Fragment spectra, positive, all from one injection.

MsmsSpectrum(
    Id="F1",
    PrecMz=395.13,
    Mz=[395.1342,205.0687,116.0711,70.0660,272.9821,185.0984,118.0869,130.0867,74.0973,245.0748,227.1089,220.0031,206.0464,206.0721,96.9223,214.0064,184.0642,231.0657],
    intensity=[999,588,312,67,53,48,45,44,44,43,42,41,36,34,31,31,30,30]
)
By mass alone: 130.0867 C6H12NO2+, 118.0869 C5H12NO2+, 116.0711 C5H10NO2+, 74.0973 C4H12N+, 70.0660 C4H8N+. Formula: undetermined. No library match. Retention 4.6 min.

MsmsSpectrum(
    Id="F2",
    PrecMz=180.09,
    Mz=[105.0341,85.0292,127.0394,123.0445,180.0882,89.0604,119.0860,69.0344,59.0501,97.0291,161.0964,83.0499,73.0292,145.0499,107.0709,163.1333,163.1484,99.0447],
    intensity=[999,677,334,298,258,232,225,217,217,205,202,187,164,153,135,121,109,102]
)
By mass alone: 123.0445 C7H7O2+, 119.0860 C9H11+, 59.0501 C3H7O+. Formula: undetermined. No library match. Retention 4.6 min.

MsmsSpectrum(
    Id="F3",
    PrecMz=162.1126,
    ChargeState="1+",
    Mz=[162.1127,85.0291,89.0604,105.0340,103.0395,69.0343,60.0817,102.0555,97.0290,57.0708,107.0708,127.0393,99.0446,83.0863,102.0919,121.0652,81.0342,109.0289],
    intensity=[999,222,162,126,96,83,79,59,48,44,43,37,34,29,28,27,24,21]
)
By mass alone: 107.0708 C4H11O3+, 103.0395 C4H7O3+, 102.0919 C5H12NO+, 102.0555 C4H8NO2+, 89.0604 C4H9O2+, 83.0863 C6H11+, 60.0817 C3H10N+, 57.0708 C4H9+. Possible markers: 89.0604 (polyethylene glycol unit). Formula: undetermined. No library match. Retention 4.7 min.

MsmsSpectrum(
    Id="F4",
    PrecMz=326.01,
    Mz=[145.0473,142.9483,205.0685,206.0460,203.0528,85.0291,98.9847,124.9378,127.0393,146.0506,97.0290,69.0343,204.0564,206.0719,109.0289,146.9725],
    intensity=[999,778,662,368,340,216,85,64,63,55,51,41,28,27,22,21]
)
By mass alone: 97.0290 C5H5O2+, 85.0291 C4H5O2+. Formula: undetermined. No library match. Retention 4.7 min.

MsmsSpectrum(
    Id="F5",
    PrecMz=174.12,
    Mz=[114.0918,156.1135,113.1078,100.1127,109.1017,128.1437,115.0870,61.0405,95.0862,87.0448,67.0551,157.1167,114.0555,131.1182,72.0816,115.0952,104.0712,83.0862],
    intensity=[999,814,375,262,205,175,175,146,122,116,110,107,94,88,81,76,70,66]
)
By mass alone: 128.1437 C8H18N+, 113.1078 C6H13N2+, 100.1127 C6H14N+. Formula: undetermined. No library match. Retention 4.7 min.

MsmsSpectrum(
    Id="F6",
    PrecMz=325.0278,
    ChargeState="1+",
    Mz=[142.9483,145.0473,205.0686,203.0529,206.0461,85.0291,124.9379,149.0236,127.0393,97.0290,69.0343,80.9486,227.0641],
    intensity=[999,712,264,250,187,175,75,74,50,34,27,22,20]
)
By mass alone: 85.0291 C4H5O2+. Formula: undetermined. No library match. Retention 4.7 min.

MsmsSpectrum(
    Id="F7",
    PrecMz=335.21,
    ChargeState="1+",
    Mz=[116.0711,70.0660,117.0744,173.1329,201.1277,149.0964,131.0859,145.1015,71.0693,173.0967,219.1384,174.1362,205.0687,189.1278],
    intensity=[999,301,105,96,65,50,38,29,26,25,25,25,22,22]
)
By mass alone: 116.0711 C5H10NO2+, 70.0660 C4H8N+. Possible markers: 70.0660 (proline immonium). Formula: undetermined. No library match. Retention 4.8 min.

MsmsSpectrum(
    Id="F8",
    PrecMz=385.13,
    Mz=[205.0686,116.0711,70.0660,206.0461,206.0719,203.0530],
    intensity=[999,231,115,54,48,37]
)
By mass alone: 116.0711 C5H10NO2+, 70.0660 C4H8N+. Formula: undetermined. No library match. Retention 4.8 min.

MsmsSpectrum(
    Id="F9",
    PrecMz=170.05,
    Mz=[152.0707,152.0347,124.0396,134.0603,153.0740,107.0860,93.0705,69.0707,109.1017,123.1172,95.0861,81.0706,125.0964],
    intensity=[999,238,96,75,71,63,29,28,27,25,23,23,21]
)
By mass alone: 107.0860 C8H11+. Formula: undetermined. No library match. Retention 4.9 min.

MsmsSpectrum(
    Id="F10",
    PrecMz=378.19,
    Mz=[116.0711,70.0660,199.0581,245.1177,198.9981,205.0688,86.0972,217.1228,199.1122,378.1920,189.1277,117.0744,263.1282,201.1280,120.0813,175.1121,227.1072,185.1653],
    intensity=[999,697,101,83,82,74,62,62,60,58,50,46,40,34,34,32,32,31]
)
By mass alone: 116.0711 C5H10NO2+, 86.0972 C5H12N+, 70.0660 C4H8N+. Possible markers: 70.0660 (proline immonium). Formula: undetermined. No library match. Retention 5.0 min.

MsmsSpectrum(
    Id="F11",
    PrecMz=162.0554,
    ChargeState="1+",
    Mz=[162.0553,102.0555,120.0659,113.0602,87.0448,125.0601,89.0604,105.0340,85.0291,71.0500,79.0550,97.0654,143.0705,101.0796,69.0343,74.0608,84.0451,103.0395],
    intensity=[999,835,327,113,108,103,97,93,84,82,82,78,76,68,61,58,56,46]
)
By mass alone: 97.0654 C6H9O+, 84.0451 C4H6NO+, 79.0550 C6H7+, 71.0500 C4H7O+, 69.0343 C4H5O+. Formula: undetermined. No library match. Retention 5.1 min.

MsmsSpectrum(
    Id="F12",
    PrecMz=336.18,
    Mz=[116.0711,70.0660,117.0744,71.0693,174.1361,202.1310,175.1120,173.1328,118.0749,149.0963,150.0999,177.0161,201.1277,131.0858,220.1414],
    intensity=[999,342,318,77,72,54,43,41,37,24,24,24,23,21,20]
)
By mass alone: 116.0711 C5H10NO2+, 70.0660 C4H8N+. Possible markers: 70.0660 (proline immonium). Formula: undetermined. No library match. Retention 5.2 min.

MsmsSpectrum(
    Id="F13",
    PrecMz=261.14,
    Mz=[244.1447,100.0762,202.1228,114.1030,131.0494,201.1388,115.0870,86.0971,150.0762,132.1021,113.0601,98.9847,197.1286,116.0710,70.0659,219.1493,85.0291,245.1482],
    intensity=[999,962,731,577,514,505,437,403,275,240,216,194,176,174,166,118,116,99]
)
By mass alone: 116.0710 C5H10NO2+, 115.0870 C5H11N2O+, 114.1030 C5H12N3+, 100.0762 C5H10NO+, 86.0971 C5H12N+, 70.0659 C4H8N+. Possible markers: 86.0971 (leucine or isoleucine immonium), 70.0659 (proline immonium). Formula: undetermined. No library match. Retention 5.2 min.

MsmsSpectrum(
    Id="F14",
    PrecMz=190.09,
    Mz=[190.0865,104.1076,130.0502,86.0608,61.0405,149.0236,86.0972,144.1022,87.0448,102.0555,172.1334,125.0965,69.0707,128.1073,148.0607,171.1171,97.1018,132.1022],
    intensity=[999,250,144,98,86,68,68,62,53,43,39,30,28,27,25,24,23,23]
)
By mass alone: 128.1073 C7H14NO+, 125.0965 C8H13O+, 104.1076 C5H14NO+, 102.0555 C4H8NO2+, 97.1018 C7H13+, 87.0448 C4H7O2+, 86.0972 C5H12N+, 86.0608 C4H8NO+, 69.0707 C5H9+. Possible markers: 104.1076 (choline), 86.0972 (leucine or isoleucine immonium). Formula: undetermined. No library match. Retention 5.2 min.

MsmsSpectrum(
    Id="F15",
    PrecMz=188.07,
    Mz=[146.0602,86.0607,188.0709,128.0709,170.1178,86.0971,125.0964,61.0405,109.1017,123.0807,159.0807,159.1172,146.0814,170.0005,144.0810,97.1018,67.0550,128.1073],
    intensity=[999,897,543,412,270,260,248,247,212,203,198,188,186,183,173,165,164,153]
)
By mass alone: 144.0810 C10H10N+, 125.0964 C8H13O+, 123.0807 C8H11O+, 109.1017 C8H13+, 86.0607 C4H8NO+, 67.0550 C5H7+. Formula: undetermined. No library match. Retention 5.3 min.

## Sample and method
Organism: Aspergillus aculeatus
Mass spectrometer: Q Exactive
Study: FAC-MS A terreus
MassIVE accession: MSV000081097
